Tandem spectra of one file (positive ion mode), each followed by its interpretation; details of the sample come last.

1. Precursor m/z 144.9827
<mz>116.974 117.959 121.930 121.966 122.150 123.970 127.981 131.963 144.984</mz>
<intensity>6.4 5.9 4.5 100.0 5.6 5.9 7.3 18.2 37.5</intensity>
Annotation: Reads as inorganic or metal-containing ion. Observed at 9.5 min.

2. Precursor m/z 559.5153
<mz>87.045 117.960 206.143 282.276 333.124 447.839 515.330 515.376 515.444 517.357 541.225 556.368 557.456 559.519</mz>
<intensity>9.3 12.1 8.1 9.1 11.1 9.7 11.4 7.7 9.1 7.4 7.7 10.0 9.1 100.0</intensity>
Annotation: Best ion formula, uncertain: C34H68N2NaO2+. Another ion of the same compound would help confirm this. Observed at 9.5 min.

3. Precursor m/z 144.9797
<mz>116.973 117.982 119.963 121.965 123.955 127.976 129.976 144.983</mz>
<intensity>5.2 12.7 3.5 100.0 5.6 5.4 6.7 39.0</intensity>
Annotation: Reads as inorganic or metal-containing ion. Observed at 9.5 min.

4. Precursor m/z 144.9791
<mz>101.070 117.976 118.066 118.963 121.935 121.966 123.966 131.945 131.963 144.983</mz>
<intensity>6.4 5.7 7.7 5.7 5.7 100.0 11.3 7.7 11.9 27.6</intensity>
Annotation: Reads as inorganic or metal-containing ion. Observed at 9.6 min.

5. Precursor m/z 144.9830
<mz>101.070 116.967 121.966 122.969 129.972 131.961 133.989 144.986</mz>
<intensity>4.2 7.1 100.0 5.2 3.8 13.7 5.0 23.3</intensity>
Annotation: Reads as inorganic or metal-containing ion. Observed at 9.6 min.

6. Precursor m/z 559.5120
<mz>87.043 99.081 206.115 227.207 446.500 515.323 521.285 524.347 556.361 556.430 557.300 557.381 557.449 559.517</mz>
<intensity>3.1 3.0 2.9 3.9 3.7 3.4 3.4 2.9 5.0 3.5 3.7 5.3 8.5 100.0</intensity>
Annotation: Small ions: 99.081 C6H11O+, 87.043 C4H7O2+. Observed at 9.6 min.

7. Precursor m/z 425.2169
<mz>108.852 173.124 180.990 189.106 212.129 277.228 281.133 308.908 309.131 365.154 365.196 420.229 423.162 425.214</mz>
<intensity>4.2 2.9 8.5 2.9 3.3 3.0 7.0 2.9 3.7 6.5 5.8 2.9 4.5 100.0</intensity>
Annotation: Losses from the precursor: C2H4O2 to 365.196. Observed at 9.6 min.

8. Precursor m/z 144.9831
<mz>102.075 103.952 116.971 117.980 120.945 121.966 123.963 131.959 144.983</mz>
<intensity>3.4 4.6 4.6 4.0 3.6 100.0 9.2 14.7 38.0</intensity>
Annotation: Reads as inorganic or metal-containing ion. Observed at 9.6 min.

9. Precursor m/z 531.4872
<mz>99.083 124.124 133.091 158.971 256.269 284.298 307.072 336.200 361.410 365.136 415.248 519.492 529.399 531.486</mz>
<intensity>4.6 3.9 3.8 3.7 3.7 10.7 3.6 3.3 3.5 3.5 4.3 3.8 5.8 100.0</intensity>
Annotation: Composition C32H64N2NaO2+; not identified further. Another ion of the same compound would help confirm this. Observed at 9.7 min.

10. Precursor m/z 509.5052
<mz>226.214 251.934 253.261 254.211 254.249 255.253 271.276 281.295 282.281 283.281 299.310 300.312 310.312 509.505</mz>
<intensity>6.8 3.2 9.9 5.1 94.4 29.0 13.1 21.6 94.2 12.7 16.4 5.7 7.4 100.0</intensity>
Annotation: Best ion formula, uncertain: C32H65N2O2+. This scan alone may not settle the call. Observed at 9.7 min.

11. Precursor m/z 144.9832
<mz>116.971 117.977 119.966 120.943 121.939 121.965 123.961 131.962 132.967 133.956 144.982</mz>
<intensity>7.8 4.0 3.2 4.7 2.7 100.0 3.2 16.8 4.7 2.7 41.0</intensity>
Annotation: Reads as inorganic or metal-containing ion. Observed at 9.7 min.

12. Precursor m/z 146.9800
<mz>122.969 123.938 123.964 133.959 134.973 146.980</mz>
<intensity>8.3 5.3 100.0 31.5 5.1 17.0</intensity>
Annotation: Reads as inorganic or metal-containing ion. Observed at 9.7 min.

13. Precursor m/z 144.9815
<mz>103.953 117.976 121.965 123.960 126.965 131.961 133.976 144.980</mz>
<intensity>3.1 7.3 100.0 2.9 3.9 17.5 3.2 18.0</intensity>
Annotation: Reads as inorganic or metal-containing ion. Observed at 9.8 min.

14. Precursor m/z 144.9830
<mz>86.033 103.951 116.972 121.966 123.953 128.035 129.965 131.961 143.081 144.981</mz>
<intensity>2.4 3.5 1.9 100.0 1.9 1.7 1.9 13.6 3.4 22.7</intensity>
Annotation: Reads as inorganic or metal-containing ion. Observed at 9.8 min.

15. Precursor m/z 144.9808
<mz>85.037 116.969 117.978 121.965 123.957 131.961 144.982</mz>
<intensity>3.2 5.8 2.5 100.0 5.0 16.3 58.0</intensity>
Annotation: Reads as inorganic or metal-containing ion. Observed at 9.9 min.

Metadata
Instrument: maXis
Run details: run type: blank
Study: Danone fermentation study
Keywords: fecal, fermentation, fermented foods
